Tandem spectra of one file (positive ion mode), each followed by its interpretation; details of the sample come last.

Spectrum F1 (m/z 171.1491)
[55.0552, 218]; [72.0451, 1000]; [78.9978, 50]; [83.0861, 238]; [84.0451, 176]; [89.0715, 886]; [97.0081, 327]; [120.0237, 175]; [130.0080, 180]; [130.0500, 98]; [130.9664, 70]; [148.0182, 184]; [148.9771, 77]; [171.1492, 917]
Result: C9H19N2O+; most likely C9H18N2O as [M+H]+. No structure assigned. Eluted at 11.9 min.
Annotated peaks: 55.0552 C4H7+ loss of C5H12N2O; 72.0451 C3H6NO+ loss of C6H13N; 83.0861 C6H11+ loss of C3H8N2O; 84.0451 C4H6NO+ loss of C5H13N; 89.0715 C3H9N2O+ loss of C6H10; 171.1492 precursor
Structure candidates for C9H18N2O [M+H]+, most likely first: 3-Cyclohexyl-1,1-dimethylurea, CN(C)C(=O)NC1CCCCC1, p=0.49; none of these, p=0.51

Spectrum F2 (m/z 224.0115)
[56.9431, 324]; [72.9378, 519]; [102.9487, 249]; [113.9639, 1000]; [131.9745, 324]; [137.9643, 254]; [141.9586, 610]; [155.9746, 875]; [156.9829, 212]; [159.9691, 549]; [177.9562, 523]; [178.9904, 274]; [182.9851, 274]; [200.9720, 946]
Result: Likely inorganic or metal-containing ion. Eluted at 11.8 min.

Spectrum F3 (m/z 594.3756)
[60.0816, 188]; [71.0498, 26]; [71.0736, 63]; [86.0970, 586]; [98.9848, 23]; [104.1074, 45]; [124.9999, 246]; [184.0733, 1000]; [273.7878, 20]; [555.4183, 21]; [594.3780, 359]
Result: Probably PC 21:1;O, C29H57NO9P, as [M]+. Eluted at 11.8 min.
Annotated peaks: 60.0816 C3H10N+; 86.0970 C5H12N+; 104.1074 C5H14NO+; 124.9999 C2H6O4P+; 184.0733 C5H15NO4P+; 594.3780 precursor

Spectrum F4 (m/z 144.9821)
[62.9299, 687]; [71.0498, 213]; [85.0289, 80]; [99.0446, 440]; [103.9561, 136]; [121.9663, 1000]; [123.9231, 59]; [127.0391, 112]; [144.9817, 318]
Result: Likely inorganic or metal-containing ion. A better scan would help confirm this. Eluted at 11.9 min.

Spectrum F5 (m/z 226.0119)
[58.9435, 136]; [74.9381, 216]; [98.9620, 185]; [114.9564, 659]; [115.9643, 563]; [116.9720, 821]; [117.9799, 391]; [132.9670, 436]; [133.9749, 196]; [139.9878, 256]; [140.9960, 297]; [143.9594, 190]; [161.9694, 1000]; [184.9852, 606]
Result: Likely inorganic or metal-containing ion. Eluted at 11.9 min.

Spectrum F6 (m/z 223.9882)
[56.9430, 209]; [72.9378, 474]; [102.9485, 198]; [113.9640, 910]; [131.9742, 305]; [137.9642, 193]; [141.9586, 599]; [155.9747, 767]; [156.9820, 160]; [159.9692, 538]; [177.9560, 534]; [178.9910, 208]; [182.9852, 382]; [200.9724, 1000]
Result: Likely inorganic or metal-containing ion. Eluted at 11.8 min.

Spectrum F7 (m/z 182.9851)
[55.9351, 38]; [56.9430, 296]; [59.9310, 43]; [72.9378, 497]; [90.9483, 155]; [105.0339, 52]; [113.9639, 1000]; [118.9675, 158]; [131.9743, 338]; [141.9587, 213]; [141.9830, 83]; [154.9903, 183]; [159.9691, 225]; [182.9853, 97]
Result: Likely inorganic or metal-containing ion. Eluted at 11.9 min.

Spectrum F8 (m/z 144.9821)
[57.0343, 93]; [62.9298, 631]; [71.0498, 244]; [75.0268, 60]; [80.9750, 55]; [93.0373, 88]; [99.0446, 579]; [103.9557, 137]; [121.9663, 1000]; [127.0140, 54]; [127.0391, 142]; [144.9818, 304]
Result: Likely inorganic or metal-containing ion. A better scan would help confirm this. Eluted at 11.8 min.

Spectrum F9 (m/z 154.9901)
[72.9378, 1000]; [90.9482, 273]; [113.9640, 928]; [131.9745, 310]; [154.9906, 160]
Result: Likely inorganic or metal-containing ion. Eluted at 11.7 min.

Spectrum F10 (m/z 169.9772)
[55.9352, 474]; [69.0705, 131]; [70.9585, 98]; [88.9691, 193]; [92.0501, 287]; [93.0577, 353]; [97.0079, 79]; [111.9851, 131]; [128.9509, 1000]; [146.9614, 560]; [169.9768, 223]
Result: Likely inorganic or metal-containing ion. Eluted at 11.9 min.

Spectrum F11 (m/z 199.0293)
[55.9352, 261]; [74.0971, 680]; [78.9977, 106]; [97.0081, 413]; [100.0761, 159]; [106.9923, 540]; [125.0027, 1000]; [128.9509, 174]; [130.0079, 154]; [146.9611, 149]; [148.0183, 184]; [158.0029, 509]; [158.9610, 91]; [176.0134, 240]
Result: No confident formula. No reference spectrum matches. Eluted at 11.8 min.

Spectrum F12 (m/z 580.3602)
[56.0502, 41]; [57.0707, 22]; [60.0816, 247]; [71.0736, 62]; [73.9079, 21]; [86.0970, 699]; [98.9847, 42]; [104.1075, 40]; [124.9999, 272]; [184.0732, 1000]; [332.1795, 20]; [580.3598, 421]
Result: C28H55NO9P+; most likely C28H54NO9P as [M+H]+. No structure assigned. Class: Glycerophospholipids. Eluted at 11.7 min.
Annotated peaks: 56.0502 C3H6N+; 60.0816 C3H10N+; 86.0970 C5H12N+; 98.9847 H4O4P+; 124.9999 C2H6O4P+; 184.0732 C5H15NO4P+; 580.3598 precursor

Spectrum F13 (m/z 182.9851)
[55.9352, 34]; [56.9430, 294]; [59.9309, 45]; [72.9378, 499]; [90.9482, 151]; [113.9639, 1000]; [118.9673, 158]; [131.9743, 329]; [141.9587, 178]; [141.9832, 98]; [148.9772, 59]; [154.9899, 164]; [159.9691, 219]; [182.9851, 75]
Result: Likely inorganic or metal-containing ion. Eluted at 11.7 min.

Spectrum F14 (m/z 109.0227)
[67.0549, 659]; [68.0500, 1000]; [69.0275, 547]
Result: Likely inorganic or metal-containing ion. A better scan would help confirm this. Eluted at 11.7 min.

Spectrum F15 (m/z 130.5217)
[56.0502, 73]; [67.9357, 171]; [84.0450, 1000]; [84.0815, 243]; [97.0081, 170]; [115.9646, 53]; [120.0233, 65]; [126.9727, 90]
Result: No confident formula. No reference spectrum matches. Eluted at 11.7 min.

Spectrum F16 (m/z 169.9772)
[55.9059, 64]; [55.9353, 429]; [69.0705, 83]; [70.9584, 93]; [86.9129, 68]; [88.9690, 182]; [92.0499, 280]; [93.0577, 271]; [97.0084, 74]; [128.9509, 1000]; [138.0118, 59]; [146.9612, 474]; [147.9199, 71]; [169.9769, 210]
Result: Likely inorganic or metal-containing ion. Eluted at 11.8 min.

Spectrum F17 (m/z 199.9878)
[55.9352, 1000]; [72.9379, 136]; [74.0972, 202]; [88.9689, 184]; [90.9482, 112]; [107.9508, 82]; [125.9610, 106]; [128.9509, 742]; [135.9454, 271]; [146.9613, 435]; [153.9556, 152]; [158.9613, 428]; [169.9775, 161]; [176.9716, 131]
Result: Likely inorganic or metal-containing ion. Eluted at 11.7 min.

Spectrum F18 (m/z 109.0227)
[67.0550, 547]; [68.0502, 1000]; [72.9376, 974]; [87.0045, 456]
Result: Likely inorganic or metal-containing ion. A better scan would help confirm this. Eluted at 11.9 min.

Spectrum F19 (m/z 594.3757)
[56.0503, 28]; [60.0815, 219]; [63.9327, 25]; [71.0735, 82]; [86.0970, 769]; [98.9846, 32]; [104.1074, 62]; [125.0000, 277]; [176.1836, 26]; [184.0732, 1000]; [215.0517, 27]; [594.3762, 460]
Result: Probably PC 21:1;O, C29H57NO9P, as [M]+. Eluted at 11.7 min.
Annotated peaks: 60.0815 C3H10N+; 86.0970 C5H12N+; 104.1074 C5H14NO+; 125.0000 C2H6O4P+; 184.0732 C5H15NO4P+; 594.3762 precursor

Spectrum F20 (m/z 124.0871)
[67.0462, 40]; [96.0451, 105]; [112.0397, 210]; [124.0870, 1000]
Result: Best ion formula, uncertain: C6H10N3+. A better scan would help confirm this. Eluted at 11.7 min.

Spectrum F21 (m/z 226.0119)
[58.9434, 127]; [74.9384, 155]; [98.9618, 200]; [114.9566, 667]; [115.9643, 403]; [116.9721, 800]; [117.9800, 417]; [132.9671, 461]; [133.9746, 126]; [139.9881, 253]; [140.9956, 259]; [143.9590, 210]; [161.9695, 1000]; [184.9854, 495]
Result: Likely inorganic or metal-containing ion. Eluted at 11.8 min.

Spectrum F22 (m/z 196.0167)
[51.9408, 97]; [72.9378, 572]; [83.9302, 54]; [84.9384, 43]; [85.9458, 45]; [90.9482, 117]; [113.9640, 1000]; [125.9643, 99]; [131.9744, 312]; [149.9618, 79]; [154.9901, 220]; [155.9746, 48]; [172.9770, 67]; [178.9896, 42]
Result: Likely inorganic or metal-containing ion. Eluted at 11.8 min.

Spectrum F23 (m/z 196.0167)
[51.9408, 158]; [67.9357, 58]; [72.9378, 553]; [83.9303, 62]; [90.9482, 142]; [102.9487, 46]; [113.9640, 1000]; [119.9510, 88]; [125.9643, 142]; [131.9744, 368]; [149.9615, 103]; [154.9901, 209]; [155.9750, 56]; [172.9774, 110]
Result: Likely inorganic or metal-containing ion. Eluted at 11.7 min.

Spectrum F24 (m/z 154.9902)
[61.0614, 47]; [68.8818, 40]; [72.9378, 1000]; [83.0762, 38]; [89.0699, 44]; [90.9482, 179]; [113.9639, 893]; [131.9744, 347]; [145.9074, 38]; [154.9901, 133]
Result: Likely inorganic or metal-containing ion. Eluted at 11.8 min.

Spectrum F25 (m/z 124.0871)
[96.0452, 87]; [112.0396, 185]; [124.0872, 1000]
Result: Best ion formula, uncertain: C6H10N3+. Eluted at 11.8 min.

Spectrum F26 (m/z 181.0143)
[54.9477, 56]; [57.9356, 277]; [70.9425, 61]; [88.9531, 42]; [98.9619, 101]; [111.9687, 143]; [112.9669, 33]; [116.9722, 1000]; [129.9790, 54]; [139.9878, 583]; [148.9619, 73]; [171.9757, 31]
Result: Likely inorganic or metal-containing ion. Eluted at 11.7 min.

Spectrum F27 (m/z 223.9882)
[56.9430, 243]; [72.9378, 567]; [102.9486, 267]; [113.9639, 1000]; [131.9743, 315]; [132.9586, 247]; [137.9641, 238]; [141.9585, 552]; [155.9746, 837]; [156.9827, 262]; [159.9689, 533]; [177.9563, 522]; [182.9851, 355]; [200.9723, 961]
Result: Likely inorganic or metal-containing ion. Eluted at 11.7 min.

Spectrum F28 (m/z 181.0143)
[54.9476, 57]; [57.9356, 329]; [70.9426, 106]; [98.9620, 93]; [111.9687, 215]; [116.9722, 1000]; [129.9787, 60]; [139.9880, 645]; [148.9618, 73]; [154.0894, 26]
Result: Likely inorganic or metal-containing ion. Eluted at 11.8 min.

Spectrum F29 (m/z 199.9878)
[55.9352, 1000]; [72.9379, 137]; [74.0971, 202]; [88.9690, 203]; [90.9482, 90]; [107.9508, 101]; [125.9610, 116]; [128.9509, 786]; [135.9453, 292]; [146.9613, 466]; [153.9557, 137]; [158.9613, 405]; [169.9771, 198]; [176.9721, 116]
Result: Likely inorganic or metal-containing ion. Eluted at 11.8 min.

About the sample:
Sample origin: Mus musculus domesticus
Mass spectrometer: Q Exactive
Study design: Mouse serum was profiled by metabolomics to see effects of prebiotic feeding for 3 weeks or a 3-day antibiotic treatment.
Material: serum
Data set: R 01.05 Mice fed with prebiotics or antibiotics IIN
Tags: Mice serum, antibiotics, prebiotics
MassIVE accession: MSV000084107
